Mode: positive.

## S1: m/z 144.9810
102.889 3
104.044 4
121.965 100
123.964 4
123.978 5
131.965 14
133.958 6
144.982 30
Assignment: Likely inorganic or metal-containing ion. Eluted at 9.9 min.

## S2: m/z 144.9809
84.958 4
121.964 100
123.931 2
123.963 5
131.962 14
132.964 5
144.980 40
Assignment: Likely inorganic or metal-containing ion. Eluted at 9.9 min.

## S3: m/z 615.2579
203.103 5
220.126 4
239.122 6
241.930 5
424.325 7
451.733 6
467.204 5
476.243 8 C29H34NO5+
483.246 6
487.141 6
501.264 11
510.207 21 C33H29NNaO3+
511.228 5 C28H32N4NaO4+
529.217 6
539.245 100 C35H31N4O2+
539.308 5
540.246 56
571.185 5
583.241 8
593.269 22
612.892 10
615.250 34 C35H36N4NaO5+ (precursor)
Assignment: Ion formula probably C35H36N4NaO5+. This ion alone may not settle the call. Eluted at 10.0 min.

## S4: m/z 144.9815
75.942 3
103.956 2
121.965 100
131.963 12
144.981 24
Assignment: Likely inorganic or metal-containing ion. Eluted at 10.0 min.

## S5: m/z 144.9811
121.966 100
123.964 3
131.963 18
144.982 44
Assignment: Likely inorganic or metal-containing ion. Eluted at 10.0 min.

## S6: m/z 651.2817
155.090 8
220.107 8 C11H14N3O2+
421.192 12
463.219 7
466.653 6
471.219 6 C31H27N4O+
473.182 8
490.200 7 C32H28NO4+
513.189 8 C31H29O7+
517.224 7
523.390 7
563.274 6
573.247 32 C35H33N4O4+
574.253 12
578.946 7
593.260 8 C36H37N2O6+
619.297 9
619.374 6
633.274 11 C37H37N4O6+
634.270 8
648.432 6
651.277 100 C37H39N4O7+ (precursor)
Assignment: Ion formula probably C37H39N4O7+. Eluted at 10.0 min.

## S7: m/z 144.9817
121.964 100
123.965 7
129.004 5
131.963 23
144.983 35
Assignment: Likely inorganic or metal-containing ion. Eluted at 10.0 min.

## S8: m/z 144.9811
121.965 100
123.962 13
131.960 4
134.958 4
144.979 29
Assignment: Likely inorganic or metal-containing ion. Eluted at 10.0 min.

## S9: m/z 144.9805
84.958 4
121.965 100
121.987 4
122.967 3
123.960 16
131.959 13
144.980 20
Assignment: Ion formula probably C2H7ClO3P+. This scan alone may not settle the call. Some main peaks are unassigned, so the spectrum may be mixed. Eluted at 10.1 min.

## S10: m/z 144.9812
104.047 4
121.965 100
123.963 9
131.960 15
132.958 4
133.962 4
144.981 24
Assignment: Likely inorganic or metal-containing ion. Eluted at 10.1 min.

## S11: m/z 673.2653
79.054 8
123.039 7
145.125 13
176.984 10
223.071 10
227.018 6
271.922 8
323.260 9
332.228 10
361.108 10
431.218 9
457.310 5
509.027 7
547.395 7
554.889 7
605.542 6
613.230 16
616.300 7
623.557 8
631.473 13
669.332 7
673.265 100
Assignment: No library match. Formula: undetermined. Eluted at 10.1 min.

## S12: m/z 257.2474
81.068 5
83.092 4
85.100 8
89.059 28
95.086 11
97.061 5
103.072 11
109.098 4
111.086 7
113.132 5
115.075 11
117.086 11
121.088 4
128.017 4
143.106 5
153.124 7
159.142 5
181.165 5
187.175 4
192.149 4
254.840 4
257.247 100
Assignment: Ion C16H33O2+, likely [M+H]+ of C16H32O2; structure open. Eluted at 10.1 min.

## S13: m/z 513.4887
80.946 10
81.071 15 C6H9+
83.087 20 C6H11+
95.089 16
97.098 10
109.101 19 C8H13+
123.115 9
137.128 11
153.157 9
165.164 16 C12H21+
229.198 8
239.237 72 C16H31O+
239.284 9
240.236 12
241.243 15
257.249 100 C16H33O2+
258.252 33
275.246 10
275.263 14
399.186 9
419.442 10
511.276 9
Assignment: Ion formula probably C32H65O4+. Eluted at 10.1 min.

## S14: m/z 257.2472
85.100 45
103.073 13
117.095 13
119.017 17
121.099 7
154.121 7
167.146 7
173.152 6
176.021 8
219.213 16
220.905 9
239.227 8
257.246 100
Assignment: Ion C16H33O2+, likely [M+H]+ of C16H32O2; structure open. Eluted at 10.1 min.

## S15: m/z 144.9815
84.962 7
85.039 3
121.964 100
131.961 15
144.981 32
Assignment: Ion formula probably C2H7ClO3P+. This scan alone may not settle the call. Some main peaks are unassigned, so the spectrum may be mixed. Eluted at 10.2 min.

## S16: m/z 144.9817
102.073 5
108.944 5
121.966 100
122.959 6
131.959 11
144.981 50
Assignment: Ion formula probably C2H7ClO3P+. Some main peaks are unassigned, so the spectrum may be mixed. Eluted at 10.2 min.

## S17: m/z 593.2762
389.180 3 C19H25N4O5+
413.833 3
420.239 4
431.187 5
432.204 3 C29H26N3O+
445.220 4 C26H29N4O3+
447.225 4 C27H31N2O4+
459.246 3
460.228 13 C32H30NO2+
461.230 10
462.236 8 C27H32N3O4+
477.231 3
493.925 3
504.200 3
505.231 12
519.174 4
533.256 36 C33H33N4O3+
534.177 3
534.259 4
535.243 3
575.261 4 C35H35N4O4+
593.278 100 C35H37N4O5+ (precursor)
Assignment: Ion formula probably C35H37N4O5+. This scan alone may not settle the call. Eluted at 10.2 min.

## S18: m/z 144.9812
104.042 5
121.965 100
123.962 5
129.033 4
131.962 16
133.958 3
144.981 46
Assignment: Likely inorganic or metal-containing ion. Eluted at 10.2 min.

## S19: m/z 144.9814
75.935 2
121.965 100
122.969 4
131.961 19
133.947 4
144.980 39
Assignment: Likely inorganic or metal-containing ion. Eluted at 10.2 min.

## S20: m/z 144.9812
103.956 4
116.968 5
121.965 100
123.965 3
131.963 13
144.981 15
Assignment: Likely inorganic or metal-containing ion. Eluted at 10.2 min.

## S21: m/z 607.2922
431.184 3
432.193 2
432.227 2 C26H30N3O3+
433.206 2
433.234 2
434.211 2 C30H28NO2+
434.244 2
445.200 2
445.229 2 C31H29N2O+
447.218 5
448.224 3
460.229 5 C32H30NO2+
461.236 4 C30H29N4O+
462.235 2
474.248 2
489.264 2
506.237 2
519.243 2
533.257 12 C33H33N4O3+
534.258 4
535.268 6 C33H35N4O3+
607.292 100 C36H39N4O5+ (precursor)
Assignment: Ion formula probably C36H39N4O5+. This scan alone may not settle the call. Eluted at 10.3 min.
Ranked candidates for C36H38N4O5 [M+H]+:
  C=CC1=C(C)C2=NC1=CC1=NC(=CC3=NC(=Cc4[nH]c(c(=C(C)O)c4C)=C2)C(C)=C3CCC(=O)OC)C(CCC(=O)OC)=C1C: 0.13
  C=CC1=C(C)C2=NC1=Cc1[nH]c(c(=C(C)O)c1C)=CC1=NC(=CC3=NC(=C2)C(C)=C3CCC(=O)OC)C(CCC(=O)OC)=C1C: 0.12
  C=Cc1c(C)c2cc3[nH]c(c(C)c3C=C)c(=O)c3nc(cc4[nH]c(cc1[nH]2)c(C)c4CCC(=O)OC)C(CCC(=O)OC)=C3C: 0.07
  C=Cc1c(C)c2cc3nc(cc4[nH]c(cc5nc(cc1[nH]2)C1(C)OC51C=C)c(C)c4CCC(=O)OC)C(CCC(=O)OC)=C3C: 0.06
  C=CC1=C(C)C2=NC1=CC1=C(O)C(C)(C=C)C(=CC3=NC(=CC4=NC(=C2)C(C)=C4CCC(=O)OC)C(CCC(=O)OC)=C3C)N1: 0.04
  something else: 0.58

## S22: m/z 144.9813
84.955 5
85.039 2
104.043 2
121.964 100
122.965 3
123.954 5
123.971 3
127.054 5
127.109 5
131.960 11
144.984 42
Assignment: Ion formula probably C2H7ClO3P+. This scan alone may not settle the call. Some main peaks are unassigned, so the spectrum may be mixed. Eluted at 10.3 min.

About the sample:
Organism: Citrus sinensis
Mass spectrometer: maXis 4G
Material: leaf
Extract: ethanol
Strain: Valencia orange
Project: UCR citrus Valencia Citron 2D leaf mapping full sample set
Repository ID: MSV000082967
